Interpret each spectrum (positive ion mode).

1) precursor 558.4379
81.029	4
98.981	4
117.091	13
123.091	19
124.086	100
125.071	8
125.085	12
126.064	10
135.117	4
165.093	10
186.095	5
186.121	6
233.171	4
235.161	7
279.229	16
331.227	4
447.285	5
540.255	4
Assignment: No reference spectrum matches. No confident formula. By mass alone: 125.071 C6H9N2O+, 123.091 C7H11N2+. Observed at 8.8 min.

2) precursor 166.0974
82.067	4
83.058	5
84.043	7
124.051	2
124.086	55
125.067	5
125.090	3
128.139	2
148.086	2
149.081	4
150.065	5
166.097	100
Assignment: Likely formula C8H11N3O ([M+H]+, ion C8H12N3O+). Estimated probability 0.80. Observed at 8.9 min.
Peak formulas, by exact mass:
- 83.058 C4H7N2+ loss of C4H5NO
- 84.043 C4H6NO+ loss of C4H6N2
- 124.086 C6H10N3+ loss of C2H2O
- 150.065 C7H8N3O+ loss of CH4
- 166.097 C8H12N3O+ precursor
Candidates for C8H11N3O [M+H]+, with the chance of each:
- 6% N-(2,4-diaminophenyl)acetamide, CC(=O)Nc1ccc(N)cc1N
- 5% CC(=O)Nc1ccc(C)c(N)n1 (in silico)
- 4% CC(=O)Nc1nc(N)ccc1C (in silico)
- 4% CC(=O)Nc1cc(C)cc(N)n1 (in silico)
- 81% none of these

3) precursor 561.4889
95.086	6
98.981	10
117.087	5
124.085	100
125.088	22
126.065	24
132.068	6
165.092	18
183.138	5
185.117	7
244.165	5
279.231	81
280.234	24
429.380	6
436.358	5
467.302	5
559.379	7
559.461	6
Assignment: Best ion formula, uncertain: C36H65O4+. Some main peaks are unassigned, so the spectrum may be mixed. Observed at 8.9 min.

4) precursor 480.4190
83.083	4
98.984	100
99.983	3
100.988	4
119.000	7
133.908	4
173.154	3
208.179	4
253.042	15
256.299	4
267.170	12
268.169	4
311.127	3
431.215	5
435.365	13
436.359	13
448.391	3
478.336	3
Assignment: Likely formula C26H55O4P ([M+NH4]+, ion C26H59NO4P+). A better scan would help confirm this. Estimated probability 0.74. Observed at 8.9 min.
Peak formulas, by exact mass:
- 98.984 H4O4P+
- 267.170 C12H28O4P+
Candidates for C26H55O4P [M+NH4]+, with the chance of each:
- 26% didodecyl ethyl phosphate, CCCCCCCCCCCCOP(=O)(OCC)OCCCCCCCCCCCC
- 74% none of these

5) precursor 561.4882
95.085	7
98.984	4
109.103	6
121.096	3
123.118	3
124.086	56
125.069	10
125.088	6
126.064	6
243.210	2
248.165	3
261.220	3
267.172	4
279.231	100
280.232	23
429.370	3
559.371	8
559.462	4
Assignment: Best ion formula, uncertain: C36H65O4+. Estimated probability 0.69. Observed at 8.9 min.
Peak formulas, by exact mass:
- 95.085 C7H11+
- 279.231 C18H31O2+

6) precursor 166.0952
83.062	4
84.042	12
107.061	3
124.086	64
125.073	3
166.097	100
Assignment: Likely formula C8H11N3O ([M+H]+, ion C8H12N3O+). Estimated probability 0.87. Observed at 8.9 min.
Peak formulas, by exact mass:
- 84.042 C4H6NO+ loss of C4H6N2
- 107.061 C6H7N2+ loss of C2H5NO
- 124.086 C6H10N3+ loss of C2H2O
- 166.097 C8H12N3O+ precursor
Candidates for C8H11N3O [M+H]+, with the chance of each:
- 4% CC(=O)Nc1ccc(C)c(N)n1 (in silico)
- 3% CC(=O)Nc1cc(C)cc(N)n1 (in silico)
- 3% CC(=O)Nc1nc(N)ccc1C (in silico)
- 90% none of these

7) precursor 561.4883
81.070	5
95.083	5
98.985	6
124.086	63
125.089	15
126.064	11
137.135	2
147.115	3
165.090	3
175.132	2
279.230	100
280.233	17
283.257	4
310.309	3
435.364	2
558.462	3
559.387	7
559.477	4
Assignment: Best ion formula, uncertain: C36H65O4+. Estimated probability 0.69. Observed at 8.9 min.
Peak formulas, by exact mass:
- 81.070 C6H9+
- 279.230 C18H31O2+

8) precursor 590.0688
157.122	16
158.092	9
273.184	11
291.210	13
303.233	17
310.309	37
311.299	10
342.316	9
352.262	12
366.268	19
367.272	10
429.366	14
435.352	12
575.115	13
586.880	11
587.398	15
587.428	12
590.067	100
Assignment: Likely inorganic or metal-containing ion. A better scan would help confirm this. Estimated probability 0.65. Observed at 8.9 min.

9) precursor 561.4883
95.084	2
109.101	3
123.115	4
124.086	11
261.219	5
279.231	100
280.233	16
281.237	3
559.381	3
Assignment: Best ion formula, uncertain: C36H65O4+. Estimated probability 0.69. Observed at 9.0 min.
Peak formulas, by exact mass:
- 123.115 C9H15+
- 261.219 C18H29O+
- 279.231 C18H31O2+

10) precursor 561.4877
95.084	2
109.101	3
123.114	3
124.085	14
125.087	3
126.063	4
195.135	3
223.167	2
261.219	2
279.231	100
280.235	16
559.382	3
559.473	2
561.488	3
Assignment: Best ion formula, uncertain: C36H65O4+. Estimated probability 0.69. Observed at 9.0 min.
Peak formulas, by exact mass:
- 279.231 C18H31O2+
- 561.488 C36H65O4+ precursor

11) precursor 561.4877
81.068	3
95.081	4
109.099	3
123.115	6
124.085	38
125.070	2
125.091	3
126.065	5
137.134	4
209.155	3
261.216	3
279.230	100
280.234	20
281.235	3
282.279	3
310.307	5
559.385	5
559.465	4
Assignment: Best ion formula, uncertain: C36H65O4+. Estimated probability 0.69. Observed at 9.0 min.
Peak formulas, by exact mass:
- 123.115 C9H15+
- 279.230 C18H31O2+

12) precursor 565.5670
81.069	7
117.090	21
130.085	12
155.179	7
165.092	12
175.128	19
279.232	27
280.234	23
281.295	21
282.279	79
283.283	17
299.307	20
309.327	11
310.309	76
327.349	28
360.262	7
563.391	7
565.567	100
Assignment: [M+H]+ of C36H72N2O2; a weak lead is N-[2-(hexadecanoylamino)ethyl]octadecanamide, CCCCCCCCCCCCCCCCCC(=O)NCCNC(=O)CCCCCCCCCCCCCCC or something close to it. A better scan would help confirm this. Estimated probability 0.69. Observed at 9.0 min.
Peak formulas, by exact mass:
- 81.069 C6H9+
- 117.090 C6H13O2+
- 130.085 C6H12NO2+
- 155.179 C11H23+
- 281.295 C18H37N2+
- 282.279 C18H36NO+
- 310.309 C20H40NO+
- 565.567 C36H73N2O2+ precursor
Candidates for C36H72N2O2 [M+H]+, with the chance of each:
- 69% N-[2-(hexadecanoylamino)ethyl]octadecanamide, CCCCCCCCCCCCCCCCCC(=O)NCCNC(=O)CCCCCCCCCCCCCCC
- 31% none of these

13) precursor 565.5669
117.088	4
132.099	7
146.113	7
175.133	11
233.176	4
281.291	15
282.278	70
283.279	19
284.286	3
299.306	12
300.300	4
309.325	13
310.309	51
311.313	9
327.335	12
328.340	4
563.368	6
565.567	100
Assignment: [M+H]+ of C36H72N2O2; a weak lead is N-[2-(hexadecanoylamino)ethyl]octadecanamide, CCCCCCCCCCCCCCCCCC(=O)NCCNC(=O)CCCCCCCCCCCCCCC or something close to it. A better scan would help confirm this. Estimated probability 0.69. Observed at 9.0 min.
Peak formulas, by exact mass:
- 281.291 C18H37N2+
- 282.278 C18H36NO+
- 299.306 C18H39N2O+
- 309.325 C20H41N2+
- 310.309 C20H40NO+
- 327.335 C20H43N2O+
- 565.567 C36H73N2O2+ precursor
Candidates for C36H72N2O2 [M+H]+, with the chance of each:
- 69% N-[2-(hexadecanoylamino)ethyl]octadecanamide, CCCCCCCCCCCCCCCCCC(=O)NCCNC(=O)CCCCCCCCCCCCCCC
- 31% none of these

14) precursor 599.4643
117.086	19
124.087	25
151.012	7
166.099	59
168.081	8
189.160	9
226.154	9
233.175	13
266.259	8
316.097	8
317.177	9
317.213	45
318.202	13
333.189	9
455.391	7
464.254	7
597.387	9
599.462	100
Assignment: Best ion formula, uncertain: C36H64NaO5+. This ion alone may not settle the call. Observed at 9.1 min.

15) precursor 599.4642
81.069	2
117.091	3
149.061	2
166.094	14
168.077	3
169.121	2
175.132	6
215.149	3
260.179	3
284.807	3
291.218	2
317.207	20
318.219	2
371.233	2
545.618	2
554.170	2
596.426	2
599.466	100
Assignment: Best ion formula, uncertain: C36H64NaO5+. This ion alone may not settle the call. Estimated probability 0.79. Observed at 9.1 min.
Peak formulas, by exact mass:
- 81.069 C6H9+
- 117.091 C6H13O2+
- 169.121 C10H17O2+
- 175.132 C9H19O3+
- 599.466 C36H64NaO5+ precursor

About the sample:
Sample origin: Homo sapiens
MS platform: maXis
Preparation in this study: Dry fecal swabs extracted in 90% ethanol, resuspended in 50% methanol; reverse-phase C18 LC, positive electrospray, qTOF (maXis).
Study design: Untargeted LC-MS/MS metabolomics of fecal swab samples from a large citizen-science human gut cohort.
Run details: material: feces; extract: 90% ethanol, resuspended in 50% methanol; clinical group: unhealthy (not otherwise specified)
Dataset: AmericanGut3K dataset
Repository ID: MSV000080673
